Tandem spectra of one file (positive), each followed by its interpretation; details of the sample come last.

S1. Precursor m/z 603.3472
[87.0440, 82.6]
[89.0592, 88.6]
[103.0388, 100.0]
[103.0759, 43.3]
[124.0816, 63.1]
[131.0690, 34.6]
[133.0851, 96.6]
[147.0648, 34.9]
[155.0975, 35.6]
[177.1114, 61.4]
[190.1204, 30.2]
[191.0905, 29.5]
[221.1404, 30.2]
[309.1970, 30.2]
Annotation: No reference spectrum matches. No formula scored well. By mass alone: 103.0759 C5H11O2+, 103.0388 C4H7O3+, 89.0592 C4H9O2+, 87.0440 C4H7O2+. Elutes at 241 s.

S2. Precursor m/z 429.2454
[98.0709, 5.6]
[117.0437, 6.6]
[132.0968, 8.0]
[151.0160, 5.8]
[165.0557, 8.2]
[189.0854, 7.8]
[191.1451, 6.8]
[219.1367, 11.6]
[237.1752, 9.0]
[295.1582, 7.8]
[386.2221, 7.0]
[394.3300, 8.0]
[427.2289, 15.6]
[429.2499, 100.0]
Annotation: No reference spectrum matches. No formula scored well. By mass alone: 117.0437 C7H5N2+. Elutes at 275 s.

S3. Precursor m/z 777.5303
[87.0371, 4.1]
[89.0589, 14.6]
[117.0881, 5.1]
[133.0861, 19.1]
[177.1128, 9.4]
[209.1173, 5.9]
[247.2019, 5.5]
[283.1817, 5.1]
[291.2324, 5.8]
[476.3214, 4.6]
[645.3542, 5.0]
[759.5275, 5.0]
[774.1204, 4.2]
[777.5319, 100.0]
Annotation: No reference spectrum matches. No formula scored well. By mass alone: 89.0589 C4H9O2+. Elutes at 404 s.

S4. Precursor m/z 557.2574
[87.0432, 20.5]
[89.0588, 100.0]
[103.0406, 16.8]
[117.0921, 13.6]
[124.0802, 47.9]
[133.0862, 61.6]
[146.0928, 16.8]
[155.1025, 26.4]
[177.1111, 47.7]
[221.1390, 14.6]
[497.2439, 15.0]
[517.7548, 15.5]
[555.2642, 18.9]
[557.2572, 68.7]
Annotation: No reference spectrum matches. No formula scored well. By mass alone: 89.0588 C4H9O2+, 87.0432 C4H7O2+. Elutes at 258 s.

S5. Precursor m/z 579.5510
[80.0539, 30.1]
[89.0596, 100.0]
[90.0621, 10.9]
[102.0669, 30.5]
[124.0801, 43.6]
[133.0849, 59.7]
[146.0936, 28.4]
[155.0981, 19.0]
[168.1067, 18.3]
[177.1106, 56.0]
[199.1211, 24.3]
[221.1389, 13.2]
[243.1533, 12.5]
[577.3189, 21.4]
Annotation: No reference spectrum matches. No formula scored well. By mass alone: 89.0596 C4H9O2+. Elutes at 258 s.

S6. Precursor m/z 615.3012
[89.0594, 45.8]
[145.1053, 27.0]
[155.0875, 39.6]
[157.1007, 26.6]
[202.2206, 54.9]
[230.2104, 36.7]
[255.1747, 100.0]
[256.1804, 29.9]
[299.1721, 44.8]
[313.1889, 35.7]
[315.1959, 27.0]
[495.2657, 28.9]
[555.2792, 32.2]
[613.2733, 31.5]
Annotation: Best ion formula, uncertain: C30H47O13+. Another ion of the same compound would help confirm this. Elutes at 313 s.

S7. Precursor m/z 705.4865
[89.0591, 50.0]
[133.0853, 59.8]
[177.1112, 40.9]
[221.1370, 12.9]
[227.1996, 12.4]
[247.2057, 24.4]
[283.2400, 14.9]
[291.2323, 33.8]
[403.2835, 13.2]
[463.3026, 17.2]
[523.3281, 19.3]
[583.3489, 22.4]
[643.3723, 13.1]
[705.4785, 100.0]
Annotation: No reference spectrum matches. No formula scored well. By mass alone: 89.0591 C4H9O2+. Elutes at 383 s.

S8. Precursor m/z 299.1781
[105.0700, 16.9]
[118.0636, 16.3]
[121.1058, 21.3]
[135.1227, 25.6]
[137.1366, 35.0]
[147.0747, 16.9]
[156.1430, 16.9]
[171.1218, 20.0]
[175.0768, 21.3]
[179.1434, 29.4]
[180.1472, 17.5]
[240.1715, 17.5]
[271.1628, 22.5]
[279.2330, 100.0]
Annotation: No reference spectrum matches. No formula scored well. By mass alone: 105.0700 C8H9+. Elutes at 291 s.

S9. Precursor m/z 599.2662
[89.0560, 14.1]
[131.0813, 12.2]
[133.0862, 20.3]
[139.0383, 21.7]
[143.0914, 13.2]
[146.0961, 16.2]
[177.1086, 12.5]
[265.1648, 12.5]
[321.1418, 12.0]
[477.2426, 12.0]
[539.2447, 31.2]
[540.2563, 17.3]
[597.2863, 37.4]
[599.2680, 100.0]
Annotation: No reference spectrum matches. No formula scored well. Losses from the precursor: C2H4O2 to 539.2447. By mass alone: 146.0961 C10H12N+, 143.0914 C5H11N4O+. Elutes at 292 s.

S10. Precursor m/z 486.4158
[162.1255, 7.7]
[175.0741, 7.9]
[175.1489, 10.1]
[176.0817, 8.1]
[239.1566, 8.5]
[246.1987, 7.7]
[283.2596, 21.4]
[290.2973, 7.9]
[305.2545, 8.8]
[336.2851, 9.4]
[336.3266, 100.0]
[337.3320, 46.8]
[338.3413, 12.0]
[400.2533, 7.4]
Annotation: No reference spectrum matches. Candidate ion formulas, none certain: C28H56NO5+ (score 0.61, explains 63%). If C28H56NO5+: main product ions: 338.3413 C22H44NO+, 336.3266 C22H42NO+, 175.1489 C13H19+, 175.0741 C11H11O2+. Elutes at 449 s.

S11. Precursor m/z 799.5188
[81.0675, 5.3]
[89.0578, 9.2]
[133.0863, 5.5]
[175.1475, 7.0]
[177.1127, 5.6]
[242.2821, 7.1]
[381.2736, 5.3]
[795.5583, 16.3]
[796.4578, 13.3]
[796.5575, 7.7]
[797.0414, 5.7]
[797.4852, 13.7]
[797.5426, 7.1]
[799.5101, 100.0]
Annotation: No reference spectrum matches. No formula scored well. Elutes at 404 s.

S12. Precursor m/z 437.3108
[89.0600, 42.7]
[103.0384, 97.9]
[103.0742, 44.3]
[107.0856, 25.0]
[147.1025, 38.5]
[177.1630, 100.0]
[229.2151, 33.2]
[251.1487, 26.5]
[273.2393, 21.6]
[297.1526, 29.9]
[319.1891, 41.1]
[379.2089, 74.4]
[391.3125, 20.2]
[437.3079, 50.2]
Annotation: Best ion formula, uncertain: C22H45O8+. Estimated probability 0.58. Elutes at 357 s.
Peak formulas, by exact mass: 89.0600 C4H9O2+; 103.0384 C4H7O3+; 103.0742 C5H11O2+; 107.0856 C8H11+; 177.1630 C13H21+; 229.2151 C14H29O2+; 251.1487 C11H23O6+ (loss of C11H22O2); 297.1526 C12H25O8+ (loss of C10H20); 437.3079 precursor
Structure candidates for C22H44O8 [M+H]+, most likely first: CCCCCCCCCCOCCOCCOCCOCCOCCOCC(=O)O (0.20); CCCCCCOCCOCCOCCOCCOCCOCC(=O)OC(C)(C)C (0.09); other (0.71)

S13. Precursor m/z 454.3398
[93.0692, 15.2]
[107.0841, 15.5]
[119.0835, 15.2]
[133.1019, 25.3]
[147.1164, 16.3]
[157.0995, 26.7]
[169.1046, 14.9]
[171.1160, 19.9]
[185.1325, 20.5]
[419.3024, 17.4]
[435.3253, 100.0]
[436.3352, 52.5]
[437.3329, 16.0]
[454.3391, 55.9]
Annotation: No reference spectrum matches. No formula scored well. Losses from the precursor: H2O + NH3 to 419.3024. By mass alone: 171.1160 C13H15+, 147.1164 C11H15+, 93.0692 C7H9+. Elutes at 304 s.

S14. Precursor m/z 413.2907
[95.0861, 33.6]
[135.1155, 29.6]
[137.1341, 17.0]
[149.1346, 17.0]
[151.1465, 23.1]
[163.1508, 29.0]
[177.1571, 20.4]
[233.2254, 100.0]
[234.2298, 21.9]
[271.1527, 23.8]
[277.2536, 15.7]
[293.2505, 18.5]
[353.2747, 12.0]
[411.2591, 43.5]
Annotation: Best ion formula, uncertain: C23H41O6+. Much of the strong signal is not assigned to this ion. Elutes at 402 s.

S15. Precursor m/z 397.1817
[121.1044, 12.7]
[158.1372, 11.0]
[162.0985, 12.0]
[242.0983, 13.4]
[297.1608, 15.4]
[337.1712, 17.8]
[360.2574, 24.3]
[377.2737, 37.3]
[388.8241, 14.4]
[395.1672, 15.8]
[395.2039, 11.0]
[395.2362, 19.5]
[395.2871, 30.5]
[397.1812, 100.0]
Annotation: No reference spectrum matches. No formula scored well. Elutes at 269 s.

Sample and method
Organism: Homo sapiens
Acquired on: maXis
Study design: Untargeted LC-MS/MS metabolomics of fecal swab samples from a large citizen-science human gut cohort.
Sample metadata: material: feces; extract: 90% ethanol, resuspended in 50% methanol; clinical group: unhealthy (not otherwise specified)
Title: AmericanGut3K dataset
MassIVE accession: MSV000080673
